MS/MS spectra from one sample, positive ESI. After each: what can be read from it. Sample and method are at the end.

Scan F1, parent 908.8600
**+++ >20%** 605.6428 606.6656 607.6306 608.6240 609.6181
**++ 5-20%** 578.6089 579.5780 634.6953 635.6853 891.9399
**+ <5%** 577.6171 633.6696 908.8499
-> Best ion formula, uncertain: C57H112NO6+. The selected precursor is its M+2 isotope peak. RT 29.5 min.

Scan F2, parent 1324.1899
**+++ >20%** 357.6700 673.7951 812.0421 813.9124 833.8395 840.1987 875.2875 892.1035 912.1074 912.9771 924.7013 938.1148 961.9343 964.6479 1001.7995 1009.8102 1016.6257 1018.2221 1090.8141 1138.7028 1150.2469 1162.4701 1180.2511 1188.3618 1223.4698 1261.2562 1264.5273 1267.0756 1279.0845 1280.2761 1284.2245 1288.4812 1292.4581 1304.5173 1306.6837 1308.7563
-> Best ion formula, uncertain: C90H156NaO4+. This ion alone may not settle the call. RT 29.5 min.

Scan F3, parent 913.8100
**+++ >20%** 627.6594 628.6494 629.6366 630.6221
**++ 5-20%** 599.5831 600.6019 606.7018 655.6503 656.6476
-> Best ion formula, uncertain: C57H108NaO6+. The selected precursor is its M+2 isotope peak. RT 29.5 min.

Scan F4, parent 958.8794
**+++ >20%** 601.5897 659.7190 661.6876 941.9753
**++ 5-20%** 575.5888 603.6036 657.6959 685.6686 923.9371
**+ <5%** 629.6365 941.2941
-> Best ion formula, uncertain: C61H116NO6+. RT 29.6 min.
Fragment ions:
601.5897 = C41H77O2+
661.6876 = C45H89O2+
685.6686 = C43H89O5+

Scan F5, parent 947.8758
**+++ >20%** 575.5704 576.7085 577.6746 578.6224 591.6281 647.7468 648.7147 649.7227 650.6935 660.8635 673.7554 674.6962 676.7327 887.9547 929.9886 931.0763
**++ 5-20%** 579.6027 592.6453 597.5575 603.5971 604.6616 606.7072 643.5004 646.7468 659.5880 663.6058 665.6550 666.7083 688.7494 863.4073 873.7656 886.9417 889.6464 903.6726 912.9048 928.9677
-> Best ion formula, uncertain: C59H115N2O6+. This ion alone may not settle the call. RT 29.6 min.
Fragment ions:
578.6224 = C39H80NO+
597.5575 = C36H73N2O4+
649.7227 = C45H93O+
663.6058 = C41H79N2O4+
665.6550 = C42H85N2O3+
673.7554 = C48H97+
676.7327 = C46H94NO+

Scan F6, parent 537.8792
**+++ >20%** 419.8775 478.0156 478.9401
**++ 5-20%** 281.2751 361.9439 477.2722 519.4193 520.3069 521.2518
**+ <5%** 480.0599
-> Likely inorganic or metal-containing ion. This scan alone may not settle the call. RT 29.7 min.

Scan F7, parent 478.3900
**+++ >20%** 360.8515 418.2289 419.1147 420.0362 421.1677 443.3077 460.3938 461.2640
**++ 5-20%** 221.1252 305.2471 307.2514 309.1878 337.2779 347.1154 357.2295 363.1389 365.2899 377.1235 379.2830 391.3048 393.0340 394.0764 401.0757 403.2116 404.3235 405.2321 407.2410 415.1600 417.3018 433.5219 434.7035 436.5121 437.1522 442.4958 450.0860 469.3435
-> Best ion formula, uncertain: C29H52NO4+. This scan alone may not settle the call. RT 29.8 min.

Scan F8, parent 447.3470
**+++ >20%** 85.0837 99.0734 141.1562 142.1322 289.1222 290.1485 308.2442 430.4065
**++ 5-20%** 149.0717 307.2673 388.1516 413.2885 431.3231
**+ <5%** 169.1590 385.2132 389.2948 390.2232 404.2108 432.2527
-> Best ion formula, uncertain: C28H47O4+. This scan alone may not settle the call. Some main peaks are unassigned, so the spectrum may be mixed. RT 30.0 min.

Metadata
Acquired on: LTQ Velos ETD
Study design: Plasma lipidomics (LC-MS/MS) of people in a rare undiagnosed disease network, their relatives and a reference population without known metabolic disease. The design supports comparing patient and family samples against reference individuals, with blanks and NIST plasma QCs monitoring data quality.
Run type: pooled QC
Method: LC-MS/MS lipidomics positive mode
Project: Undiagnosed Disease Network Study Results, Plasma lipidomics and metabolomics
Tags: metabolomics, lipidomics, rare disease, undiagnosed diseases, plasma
